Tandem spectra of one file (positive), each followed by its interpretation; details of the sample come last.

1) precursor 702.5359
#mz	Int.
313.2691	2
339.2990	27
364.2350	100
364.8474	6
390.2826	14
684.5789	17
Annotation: Ion formula probably C39H77NO7P+. Class: Glycerophospholipids. This scan alone may not settle the call. Retention time: 47.9 min.

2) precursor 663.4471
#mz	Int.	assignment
155.1448	6
190.9381	5
439.1994	19	C26H32O4P+
491.9279	5
495.2630	100	C30H40O4P+
501.0945	5
514.5895	5
527.4024	6
551.3257	47	C34H48O4P+
570.1918	6
Annotation: [M+H]+ of C42H63O4P; probably Tris(2,4-di-tert-butylphenyl)phosphate, CC(C)(C)c1ccc(OP(=O)(Oc2ccc(C(C)(C)C)cc2C(C)(C)C)Oc2ccc(C(C)(C)C)cc2C(C)(C)C)c(C(C)(C)C)c1 or a near isomer. Class: Organic phosphoric acids and derivatives. Retention time: 47.9 min.
Possible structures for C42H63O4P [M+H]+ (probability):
  Tris(2,4-di-tert-butylphenyl)phosphate, CC(C)(C)c1ccc(OP(=O)(Oc2ccc(C(C)(C)C)cc2C(C)(C)C)Oc2ccc(C(C)(C)C)cc2C(C)(C)C)c(C(C)(C)C)c1 (0.39)
  tris(3,5-ditert-butylphenyl) phosphate, CC(C)(C)c1cc(OP(=O)(Oc2cc(C(C)(C)C)cc(C(C)(C)C)c2)Oc2cc(C(C)(C)C)cc(C(C)(C)C)c2)cc(C(C)(C)C)c1 (0.04)
  not listed (0.57)

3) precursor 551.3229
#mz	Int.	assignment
327.0757	8	C18H16O4P+
383.1374	43	C22H24O4P+
439.1999	100	C26H32O4P+
495.2618	99	C30H40O4P+ (loss of C4H8)
Annotation: [M+H]+ of C34H47O4P; a weak lead is bis(2,4-ditert-butylphenyl) phenyl phosphate, CC(C)(C)c1ccc(OP(=O)(Oc2ccccc2)Oc2ccc(C(C)(C)C)cc2C(C)(C)C)c(C(C)(C)C)c1 or something close to it. Retention time: 48.2 min.
Possible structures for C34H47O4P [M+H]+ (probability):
  bis(2,4-ditert-butylphenyl) phenyl phosphate, CC(C)(C)c1ccc(OP(=O)(Oc2ccccc2)Oc2ccc(C(C)(C)C)cc2C(C)(C)C)c(C(C)(C)C)c1 (0.34)
  not listed (0.66)

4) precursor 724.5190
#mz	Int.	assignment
93.0692	19	C7H9+
95.0849	27	C7H11+
105.0689	20	C8H9+
107.0847	20	C8H11+
119.0847	28	C9H11+
120.9651	56
121.1001	27	C9H13+
129.0537	21	C6H9O3+
133.1002	21	C10H13+
164.0069	65
184.0719	100	C5H15NO4P+
185.0754	40
186.0761	48
203.1776	35	C15H23+
266.2820	53	C18H36N+
279.2658	31	C19H35O+
311.2916	19	C20H39O2+
361.2705	86	C23H37O3+
364.2578	69	C18H39NO4P+
441.2336	24
583.5012	17	C39H67O3+
681.4789	28	C39H70O7P+ (loss of C2H5N)
Annotation: Ion formula probably C41H75NO7P+. Retention time: 48.2 min.

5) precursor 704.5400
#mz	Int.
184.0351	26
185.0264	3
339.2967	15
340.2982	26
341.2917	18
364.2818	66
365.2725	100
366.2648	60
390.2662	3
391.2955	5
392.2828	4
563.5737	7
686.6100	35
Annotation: Ion formula probably C42H74NO7+. This scan alone may not settle the call. Retention time: 48.3 min.

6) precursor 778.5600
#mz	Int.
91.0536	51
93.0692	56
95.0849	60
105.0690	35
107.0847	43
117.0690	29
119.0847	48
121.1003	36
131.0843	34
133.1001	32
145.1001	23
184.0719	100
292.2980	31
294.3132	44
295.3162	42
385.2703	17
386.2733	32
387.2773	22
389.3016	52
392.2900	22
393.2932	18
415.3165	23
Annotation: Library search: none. No formula scored well. By mass alone: 145.1001 C11H13+, 133.1001 C10H13+, 131.0843 C10H11+, 121.1003 C9H13+, 119.0847 C9H11+, 117.0690 C9H9+, 107.0847 C8H11+, 105.0690 C8H9+, 95.0849 C7H11+, 93.0692 C7H9+, 91.0536 C7H7+. Possible markers: 91.0536 (benzyl or tropylium). Retention time: 48.4 min.

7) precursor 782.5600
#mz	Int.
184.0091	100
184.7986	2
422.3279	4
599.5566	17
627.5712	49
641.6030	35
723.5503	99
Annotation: Ion formula probably C44H81NO8P+. This scan alone may not settle the call. Retention time: 48.4 min.

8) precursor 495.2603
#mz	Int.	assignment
327.0761	100	C18H16O4P+
328.0795	14
383.1378	94	C22H24O4P+
384.1411	16
439.2004	47	C26H32O4P+ (loss of C4H8)
440.2041	10
495.2627	8	C30H40O4P+ precursor
Annotation: [M+H]+ of C30H39O4P; a weak lead is tris(4-tert-butylphenyl) phosphate, CC(C)(C)c1ccc(OP(=O)(Oc2ccc(C(C)(C)C)cc2)Oc2ccc(C(C)(C)C)cc2)cc1 or something close to it. Retention time: 48.4 min.
Possible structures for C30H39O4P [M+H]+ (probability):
  tris(4-tert-butylphenyl) phosphate, CC(C)(C)c1ccc(OP(=O)(Oc2ccc(C(C)(C)C)cc2)Oc2ccc(C(C)(C)C)cc2)cc1 (0.33)
  Tris(tert-butylphenyl) phosphate, CC(C)(C)c1ccccc1OP(=O)(Oc1ccccc1C(C)(C)C)Oc1ccccc1C(C)(C)C (0.09)
  tris[4-(2-methylpropyl)phenyl] phosphate, CC(C)Cc1ccc(OP(=O)(Oc2ccc(CC(C)C)cc2)Oc2ccc(CC(C)C)cc2)cc1 (0.06)
  not listed (0.52)

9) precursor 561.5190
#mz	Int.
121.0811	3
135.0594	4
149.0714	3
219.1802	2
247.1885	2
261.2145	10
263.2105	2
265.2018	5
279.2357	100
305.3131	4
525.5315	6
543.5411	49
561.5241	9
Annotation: Ion formula probably C37H69O3+. This scan alone may not settle the call. Much of the strong signal is not assigned to this ion. Retention time: 48.5 min.

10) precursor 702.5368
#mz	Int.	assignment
339.3033	26	C25H39+
364.2828	100	C22H38NO3+
390.2827	3
392.3137	7	C24H42NO3+
684.5865	15
Annotation: Ion formula probably C39H77NO7P+. Retention time: 48.9 min.

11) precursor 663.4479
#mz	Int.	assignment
439.1995	18	C26H32O4P+
495.2614	100	C30H40O4P+
551.3237	49	C34H48O4P+
607.3860	9	C38H56O4P+ (loss of C4H8)
Annotation: [M+H]+ of C42H63O4P; probably Tris(2,4-di-tert-butylphenyl)phosphate, CC(C)(C)c1ccc(OP(=O)(Oc2ccc(C(C)(C)C)cc2C(C)(C)C)Oc2ccc(C(C)(C)C)cc2C(C)(C)C)c(C(C)(C)C)c1 or a near isomer. Retention time: 49.0 min.
Possible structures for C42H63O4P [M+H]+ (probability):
  Tris(2,4-di-tert-butylphenyl)phosphate, CC(C)(C)c1ccc(OP(=O)(Oc2ccc(C(C)(C)C)cc2C(C)(C)C)Oc2ccc(C(C)(C)C)cc2C(C)(C)C)c(C(C)(C)C)c1 (0.40)
  tris(3,5-ditert-butylphenyl) phosphate, CC(C)(C)c1cc(OP(=O)(Oc2cc(C(C)(C)C)cc(C(C)(C)C)c2)Oc2cc(C(C)(C)C)cc(C(C)(C)C)c2)cc(C(C)(C)C)c1 (0.04)
  not listed (0.56)

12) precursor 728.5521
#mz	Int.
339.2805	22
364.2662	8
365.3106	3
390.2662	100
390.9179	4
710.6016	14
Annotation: Ion formula probably C41H79NO7P+. Class: Glycerophospholipids. Retention time: 49.1 min.

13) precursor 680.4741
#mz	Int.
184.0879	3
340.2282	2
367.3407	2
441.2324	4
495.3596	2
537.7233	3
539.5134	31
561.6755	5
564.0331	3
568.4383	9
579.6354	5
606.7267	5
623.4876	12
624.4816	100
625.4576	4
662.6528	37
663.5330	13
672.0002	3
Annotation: Ion formula probably C42H67NO4P+. Another ion of the same compound would help confirm this. Much of the strong signal is not assigned to this ion. Retention time: 49.1 min.

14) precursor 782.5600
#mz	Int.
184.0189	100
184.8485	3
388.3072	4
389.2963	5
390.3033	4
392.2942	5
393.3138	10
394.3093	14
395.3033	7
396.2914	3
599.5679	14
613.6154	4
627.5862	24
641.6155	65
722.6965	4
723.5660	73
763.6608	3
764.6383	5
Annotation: Ion formula probably C42H82NNaO8P+. This scan alone may not settle the call. Retention time: 49.4 min.

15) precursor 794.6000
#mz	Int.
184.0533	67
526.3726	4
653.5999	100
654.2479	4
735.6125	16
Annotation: Ion formula probably C46H85NO7P+. This scan alone may not settle the call. Retention time: 49.6 min.

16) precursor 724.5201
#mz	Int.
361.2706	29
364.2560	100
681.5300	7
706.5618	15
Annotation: Ion formula C41H75NO7P+; adduct and structure open. This scan alone may not settle the call. Retention time: 49.6 min.

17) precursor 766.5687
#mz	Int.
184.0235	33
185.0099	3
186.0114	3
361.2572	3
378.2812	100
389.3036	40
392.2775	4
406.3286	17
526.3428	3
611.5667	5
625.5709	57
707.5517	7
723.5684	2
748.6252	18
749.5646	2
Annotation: Ion formula probably C44H81NO7P+. Retention time: 50.0 min.

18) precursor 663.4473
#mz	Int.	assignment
439.1994	4	C26H32O4P+
495.2614	30	C30H40O4P+
551.3239	100	C34H48O4P+
607.3859	82	C38H56O4P+ (loss of C4H8)
663.4481	24	C42H64O4P+ precursor
Annotation: Tentatively Tris(2,4-di-tert-butylphenyl)phosphate, CC(C)(C)c1ccc(OP(=O)(Oc2ccc(C(C)(C)C)cc2C(C)(C)C)Oc2ccc(C(C)(C)C)cc2C(C)(C)C)c(C(C)(C)C)c1 (C42H63O4P, [M+H]+). Retention time: 50.0 min.
Possible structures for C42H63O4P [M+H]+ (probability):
  Tris(2,4-di-tert-butylphenyl)phosphate, CC(C)(C)c1ccc(OP(=O)(Oc2ccc(C(C)(C)C)cc2C(C)(C)C)Oc2ccc(C(C)(C)C)cc2C(C)(C)C)c(C(C)(C)C)c1 (0.50)
  not listed (0.50)

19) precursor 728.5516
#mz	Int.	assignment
337.2651	23
339.3035	4	C25H39+
364.2820	5	C22H38NO3+
390.2898	18
392.2659	100
393.0134	4
710.6042	15
Annotation: Ion C41H79NO7P+, likely [M+H]+ of C41H78NO7P; structure open. Class: Glycerophospholipids. This scan alone may not settle the call. Retention time: 50.1 min.

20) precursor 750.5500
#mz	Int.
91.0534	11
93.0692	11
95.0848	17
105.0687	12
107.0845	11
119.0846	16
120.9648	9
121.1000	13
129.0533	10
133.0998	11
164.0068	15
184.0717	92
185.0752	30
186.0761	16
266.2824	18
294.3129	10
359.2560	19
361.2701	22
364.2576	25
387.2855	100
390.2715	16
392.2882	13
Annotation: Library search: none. No formula scored well. By mass alone: 133.0998 C10H13+, 121.1000 C9H13+, 119.0846 C9H11+, 107.0845 C8H11+, 105.0687 C8H9+, 95.0848 C7H11+, 93.0692 C7H9+, 91.0534 C7H7+. Retention time: 50.1 min.

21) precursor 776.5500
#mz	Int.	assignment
184.0400	16
185.0336	3
385.2914	34
387.3149	3
390.2828	9
392.3063	100
591.5959	4
635.5997	6
732.5663	6	C44H79NO5P+ (loss of CO2)
733.5822	9
758.6041	15
Annotation: Ion formula probably C45H79NO7P+. This scan alone may not settle the call. Retention time: 50.1 min.

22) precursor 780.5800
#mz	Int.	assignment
91.0536	3
93.0691	6	C7H9+
95.0847	8	C7H11+
107.0846	3
109.1001	4
119.0845	5	C9H11+
121.1001	6	C9H13+
131.0846	3
133.0997	4	C10H13+
135.1156	4
184.0717	100	C5H15NO4P+
262.2505	17	C18H32N+
295.3162	4
356.2911	11	C24H38NO+
387.2857	14	C25H39O3+
388.2884	23
389.2919	16
391.3167	6	C25H43O3+
392.2897	5	C20H43NO4P+
393.2917	5
394.2943	3
639.5652	25	C43H75O3+
Annotation: Ion formula probably C45H83NO7P+. Retention time: 50.2 min.

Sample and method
Source: Homo sapiens
MS platform: LTQ Orbitrap Velos
Preparation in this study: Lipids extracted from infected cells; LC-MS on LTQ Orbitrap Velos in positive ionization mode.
Run details: material: cells; time: 24 h post-infection; dose: MOI 5; method: lipidomics, positive ionization, LTQ Orbitrap Velos; strain: 2B4; treatment: mock infection
Dataset: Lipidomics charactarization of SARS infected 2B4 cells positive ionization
Keywords: proteomics
MassIVE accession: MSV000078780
